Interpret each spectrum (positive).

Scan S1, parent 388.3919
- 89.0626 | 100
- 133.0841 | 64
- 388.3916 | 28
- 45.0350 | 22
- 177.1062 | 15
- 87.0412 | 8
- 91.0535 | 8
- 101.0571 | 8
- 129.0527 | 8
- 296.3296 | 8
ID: Best ion formula, uncertain: C27H50N+. Some main peaks are unassigned, so the spectrum may be mixed. The spectrum may be mixed. RT = 108 s

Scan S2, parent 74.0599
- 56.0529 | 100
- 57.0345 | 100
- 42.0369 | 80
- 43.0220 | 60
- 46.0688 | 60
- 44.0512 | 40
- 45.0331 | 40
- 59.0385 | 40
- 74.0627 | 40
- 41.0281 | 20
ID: Likely formula C3H7NO ([M+H]+, ion C3H8NO+). RT = 110 s

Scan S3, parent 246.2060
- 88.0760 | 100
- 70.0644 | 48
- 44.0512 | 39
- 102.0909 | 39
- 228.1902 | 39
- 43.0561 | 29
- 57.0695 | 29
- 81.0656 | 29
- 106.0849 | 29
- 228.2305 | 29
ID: Best ion formula, uncertain: C13H28NO3+. The spectrum may be mixed. RT = 111 s.
Assigned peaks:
- 57.0695 C4H9+ (loss of C9H19NO3)
- 70.0644 C4H8N+ (loss of C9H20O3)
- 88.0760 C4H10NO+ (loss of C9H18O2)
- 102.0909 C5H12NO+ (loss of C8H16O2)
- 106.0849 C4H12NO2+ (loss of C9H16O)

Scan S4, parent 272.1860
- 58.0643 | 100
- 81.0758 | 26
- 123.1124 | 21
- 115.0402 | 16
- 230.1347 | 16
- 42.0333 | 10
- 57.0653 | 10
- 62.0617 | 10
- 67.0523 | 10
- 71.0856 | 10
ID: Best ion formula, uncertain: C14H26NO4+. This scan alone may not settle the call. The spectrum may be mixed. RT = 106 s.
Assigned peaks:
- 42.0333 C2H4N+
- 58.0643 C3H8N+
- 71.0856 C5H11+
- 115.0402 C5H7O3+ (loss of C9H19NO)

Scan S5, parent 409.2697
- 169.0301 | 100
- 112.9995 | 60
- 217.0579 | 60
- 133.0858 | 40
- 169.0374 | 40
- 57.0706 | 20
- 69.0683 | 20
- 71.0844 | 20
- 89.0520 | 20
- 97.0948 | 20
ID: Best ion formula, uncertain: C20H42O6P+. This scan alone may not settle the call. The spectrum may be mixed. RT = 105 s

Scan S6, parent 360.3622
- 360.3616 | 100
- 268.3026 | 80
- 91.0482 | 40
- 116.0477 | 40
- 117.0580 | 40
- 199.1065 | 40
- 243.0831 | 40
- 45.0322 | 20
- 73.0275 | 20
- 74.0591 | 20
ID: Best ion formula, uncertain: C25H46N+. This scan alone may not settle the call. Some main peaks are unassigned, so the spectrum may be mixed. The spectrum may be mixed. RT = 112 s

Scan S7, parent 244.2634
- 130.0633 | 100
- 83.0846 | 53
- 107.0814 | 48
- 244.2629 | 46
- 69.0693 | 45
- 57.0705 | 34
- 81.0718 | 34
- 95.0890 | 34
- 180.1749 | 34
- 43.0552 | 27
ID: Small ions: 57.0705 C4H9+, 43.0552 C3H7+. RT = 107 s

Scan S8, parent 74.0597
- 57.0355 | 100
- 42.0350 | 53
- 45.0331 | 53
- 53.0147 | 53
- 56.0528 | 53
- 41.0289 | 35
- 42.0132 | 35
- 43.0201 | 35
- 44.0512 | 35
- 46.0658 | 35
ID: Likely formula C3H7NO ([M+H]+, ion C3H8NO+). RT = 107 s

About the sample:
Source: Homo sapiens
Acquired on: ABI Sciex 6600 TripleTOF
Strain: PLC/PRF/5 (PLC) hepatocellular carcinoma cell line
Material: Cultured cells
Genotype: circLARP2 knockout
This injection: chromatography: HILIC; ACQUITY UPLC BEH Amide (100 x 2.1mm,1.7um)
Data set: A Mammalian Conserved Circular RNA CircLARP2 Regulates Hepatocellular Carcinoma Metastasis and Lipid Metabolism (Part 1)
